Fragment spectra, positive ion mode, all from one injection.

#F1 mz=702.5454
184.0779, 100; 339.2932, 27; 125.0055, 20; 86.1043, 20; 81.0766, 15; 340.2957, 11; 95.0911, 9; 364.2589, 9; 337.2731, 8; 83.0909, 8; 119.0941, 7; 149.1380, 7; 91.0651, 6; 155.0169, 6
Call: Best ion formula, uncertain: C39H77NO7P+. Class: Glycerophospholipids. Retention 6.1 min.
Peaks: 337.2731 C21H37O3+; 184.0779 C12H10NO+

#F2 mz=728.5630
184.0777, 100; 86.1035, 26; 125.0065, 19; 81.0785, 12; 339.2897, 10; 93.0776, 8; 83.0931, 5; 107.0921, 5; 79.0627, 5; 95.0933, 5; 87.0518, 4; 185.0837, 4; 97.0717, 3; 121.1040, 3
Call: Best ion formula, uncertain: C41H79NO7P+. Class: Glycerophospholipids. Retention 6.2 min.
Peaks: 339.2897 C21H39O3+; 184.0777 C12H10NO+

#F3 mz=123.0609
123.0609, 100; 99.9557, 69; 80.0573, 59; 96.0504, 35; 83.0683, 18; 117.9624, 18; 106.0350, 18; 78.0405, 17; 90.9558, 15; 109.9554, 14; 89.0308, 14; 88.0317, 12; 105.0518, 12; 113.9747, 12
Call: Precursor loses NH3 to 106.0350, H2O to 105.0518, HCN to 96.0504, CH3NO to 78.0405. Retention 9.4 min.

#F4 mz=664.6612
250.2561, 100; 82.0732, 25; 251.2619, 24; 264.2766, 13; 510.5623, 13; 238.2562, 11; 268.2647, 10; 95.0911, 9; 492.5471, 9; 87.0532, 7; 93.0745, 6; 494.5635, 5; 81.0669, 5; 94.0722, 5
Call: Ranked ion formulas (unconfirmed): C43H86NO3+ (score 0.65, explains 42%). The first would be C43H85NO3 as [M+H]+. Assuming C43H86NO3+: peaks explained: 510.5623 C34H72NO+, 268.2647 C17H34NO+, 250.2561 C17H32N+, 238.2562 C16H32N+. Retention 8.0 min.

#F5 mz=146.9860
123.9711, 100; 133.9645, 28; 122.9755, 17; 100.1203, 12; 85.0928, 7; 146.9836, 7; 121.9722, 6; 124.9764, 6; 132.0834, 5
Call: Likely inorganic or metal-containing ion. A better scan would help confirm this. Retention 7.2 min.

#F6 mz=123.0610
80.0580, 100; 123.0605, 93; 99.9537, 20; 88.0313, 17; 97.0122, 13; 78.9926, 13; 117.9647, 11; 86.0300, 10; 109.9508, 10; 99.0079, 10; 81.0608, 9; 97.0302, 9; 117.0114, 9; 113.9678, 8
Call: No confident match or formula. Retention 10.1 min.

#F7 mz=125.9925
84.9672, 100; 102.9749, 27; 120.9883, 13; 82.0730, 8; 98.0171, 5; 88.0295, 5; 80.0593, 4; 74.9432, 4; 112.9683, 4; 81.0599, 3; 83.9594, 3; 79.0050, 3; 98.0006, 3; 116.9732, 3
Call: Likely inorganic or metal-containing ion. Retention 9.4 min.

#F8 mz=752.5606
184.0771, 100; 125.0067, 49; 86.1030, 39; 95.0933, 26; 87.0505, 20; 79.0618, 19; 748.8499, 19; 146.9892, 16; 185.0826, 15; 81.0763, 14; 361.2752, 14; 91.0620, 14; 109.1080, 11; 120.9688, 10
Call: Best ion formula, uncertain: C43H79NO7P+. Retention 6.6 min.

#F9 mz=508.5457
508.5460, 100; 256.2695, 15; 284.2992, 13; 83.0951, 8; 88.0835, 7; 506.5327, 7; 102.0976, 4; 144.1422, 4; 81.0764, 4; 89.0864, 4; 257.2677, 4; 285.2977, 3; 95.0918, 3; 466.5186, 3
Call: Best ion formula, uncertain: C34H70NO+. A better scan would help confirm this. Retention 7.3 min.

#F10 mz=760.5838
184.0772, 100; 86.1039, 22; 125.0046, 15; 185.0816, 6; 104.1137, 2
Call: Likely formula C42H82NO8P ([M+H]+, ion C42H83NO8P+). Class: Glycerophospholipids. A better scan would help confirm this. Retention 8.8 min.
Peaks: 184.0772 C12H10NO+

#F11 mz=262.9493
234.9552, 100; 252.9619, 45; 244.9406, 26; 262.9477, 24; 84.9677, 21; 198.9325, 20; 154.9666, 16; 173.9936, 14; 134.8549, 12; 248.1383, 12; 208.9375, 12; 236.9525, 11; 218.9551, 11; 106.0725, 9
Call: Precursor loses H2O to 244.9406, CO to 234.9552. Retention 10.5 min.

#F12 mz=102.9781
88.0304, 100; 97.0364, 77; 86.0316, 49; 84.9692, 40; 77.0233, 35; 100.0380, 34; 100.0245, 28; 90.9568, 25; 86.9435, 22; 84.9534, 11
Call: Precursor loses H2O to 84.9692. Retention 10.5 min.

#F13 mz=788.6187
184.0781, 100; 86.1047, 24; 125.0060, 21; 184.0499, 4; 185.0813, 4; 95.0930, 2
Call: Likely the lipid PC 36:1 (C44H86NO8P, [M+H]+). Retention 8.6 min.
Peaks: 184.0781 C12H10NO+

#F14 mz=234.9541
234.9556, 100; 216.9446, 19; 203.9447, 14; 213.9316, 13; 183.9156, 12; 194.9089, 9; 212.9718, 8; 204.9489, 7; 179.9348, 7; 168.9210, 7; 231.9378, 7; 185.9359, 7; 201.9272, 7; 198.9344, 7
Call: Precursor loses H2O to 216.9446, 2 H2O to 198.9344. Retention 10.3 min.

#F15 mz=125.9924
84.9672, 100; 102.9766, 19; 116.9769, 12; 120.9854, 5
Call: Likely inorganic or metal-containing ion. Retention 8.9 min.

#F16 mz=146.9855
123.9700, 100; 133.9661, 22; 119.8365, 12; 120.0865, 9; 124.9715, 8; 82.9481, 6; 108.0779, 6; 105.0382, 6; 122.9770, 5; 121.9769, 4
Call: Likely inorganic or metal-containing ion. A better scan would help confirm this. Retention 8.3 min.

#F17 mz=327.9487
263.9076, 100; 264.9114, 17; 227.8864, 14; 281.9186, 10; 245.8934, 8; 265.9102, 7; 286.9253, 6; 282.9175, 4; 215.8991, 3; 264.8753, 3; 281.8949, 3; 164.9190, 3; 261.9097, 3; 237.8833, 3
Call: Likely inorganic or metal-containing ion. Retention 9.8 min.

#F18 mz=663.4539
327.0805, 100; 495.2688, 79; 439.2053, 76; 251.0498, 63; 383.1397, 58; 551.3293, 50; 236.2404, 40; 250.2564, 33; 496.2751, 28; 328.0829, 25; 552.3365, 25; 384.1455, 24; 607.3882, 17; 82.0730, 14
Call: Likely Tris(2,4-di-tert-butylphenyl)phosphate, CC(C)(C)c1ccc(OP(=O)(Oc2ccc(C(C)(C)C)cc2C(C)(C)C)Oc2ccc(C(C)(C)C)cc2C(C)(C)C)c(C(C)(C)C)c1 (C42H63O4P, [M+H]+). Retention 7.0 min.
Candidates for C42H63O4P [M+H]+, with the chance of each: 0.79 Tris(2,4-di-tert-butylphenyl)phosphate, CC(C)(C)c1ccc(OP(=O)(Oc2ccc(C(C)(C)C)cc2C(C)(C)C)Oc2ccc(C(C)(C)C)cc2C(C)(C)C)c(C(C)(C)C)c1; 0.21 none of these
Peaks: 551.3293 C34H48O4P+; 495.2688 C30H40O4P+; 439.2053 C26H32O4P+; 383.1397 C22H24O4P+

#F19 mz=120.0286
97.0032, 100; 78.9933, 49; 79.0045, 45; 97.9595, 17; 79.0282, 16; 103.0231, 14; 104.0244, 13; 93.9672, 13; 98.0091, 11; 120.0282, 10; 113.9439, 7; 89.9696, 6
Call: Best ion formula, uncertain: C3H6NO4+. A better scan would help confirm this. Much of the strong signal is not assigned to this ion. Retention 9.5 min.

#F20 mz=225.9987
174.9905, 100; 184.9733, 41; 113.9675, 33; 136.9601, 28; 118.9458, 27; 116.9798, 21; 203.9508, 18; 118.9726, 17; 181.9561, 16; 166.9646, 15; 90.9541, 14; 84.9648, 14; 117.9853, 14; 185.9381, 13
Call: Ranked ion formulas (unconfirmed): C9H8NO2S2+ (score 0.25, explains 35%). Retention 9.9 min.

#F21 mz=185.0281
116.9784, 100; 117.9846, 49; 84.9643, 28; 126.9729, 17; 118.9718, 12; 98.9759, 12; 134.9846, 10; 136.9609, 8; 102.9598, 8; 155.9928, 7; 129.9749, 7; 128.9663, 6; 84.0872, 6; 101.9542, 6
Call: Likely inorganic or metal-containing ion. A better scan would help confirm this. Retention 9.0 min.

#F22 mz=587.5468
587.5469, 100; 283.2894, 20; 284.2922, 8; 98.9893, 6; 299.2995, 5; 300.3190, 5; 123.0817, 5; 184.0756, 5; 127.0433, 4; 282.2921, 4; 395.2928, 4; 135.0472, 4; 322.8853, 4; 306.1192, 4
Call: Best ion formula, uncertain: C36H72N2NaO2+. This ion alone may not settle the call. Retention 6.5 min.

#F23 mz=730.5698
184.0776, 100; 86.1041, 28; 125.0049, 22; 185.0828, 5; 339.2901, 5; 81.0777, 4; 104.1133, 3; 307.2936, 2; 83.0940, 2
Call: Best ion formula, uncertain: C41H81NO7P+. Retention 6.1 min.
Peaks: 339.2901 C21H39O3+; 184.0776 C12H10NO+

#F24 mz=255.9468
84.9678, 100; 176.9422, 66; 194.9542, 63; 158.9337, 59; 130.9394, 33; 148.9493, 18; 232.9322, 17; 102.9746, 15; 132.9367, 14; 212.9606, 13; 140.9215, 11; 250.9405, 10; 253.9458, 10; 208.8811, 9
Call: Likely inorganic or metal-containing ion. Retention 8.9 min.

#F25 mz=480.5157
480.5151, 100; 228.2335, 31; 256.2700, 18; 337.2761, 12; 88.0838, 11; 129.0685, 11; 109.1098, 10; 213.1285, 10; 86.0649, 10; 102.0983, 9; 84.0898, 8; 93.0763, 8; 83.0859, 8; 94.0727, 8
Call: Best ion formula, uncertain: C32H66NO+. A better scan would help confirm this. Retention 6.9 min.

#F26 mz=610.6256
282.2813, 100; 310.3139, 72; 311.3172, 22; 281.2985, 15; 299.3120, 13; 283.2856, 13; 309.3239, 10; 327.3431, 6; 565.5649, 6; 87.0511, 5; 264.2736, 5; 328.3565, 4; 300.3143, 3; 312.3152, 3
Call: Ranked ion formulas (unconfirmed): C38H80N3O2+ (score 0.22, explains 62%). Retention 6.5 min.

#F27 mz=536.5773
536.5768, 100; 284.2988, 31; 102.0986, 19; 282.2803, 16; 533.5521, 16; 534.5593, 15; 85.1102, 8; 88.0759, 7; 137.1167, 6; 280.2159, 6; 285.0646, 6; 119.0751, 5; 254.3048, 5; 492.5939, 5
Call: Best ion formula, uncertain: C36H74NO+. Retention 7.9 min.

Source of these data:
Organism or sample type: Mus musculus
Acquired on: impact
Extract: organic (dichloromethane:methanol 3:1)
Material: ear tissue, lesion-adjacent edge or matched edge
Treatment: Leishmania major infection
Time: 8 weeks post-infection
Title: Leishmania major ear infection Apr 2017
Tags: cutaneous leishmaniasis, ear
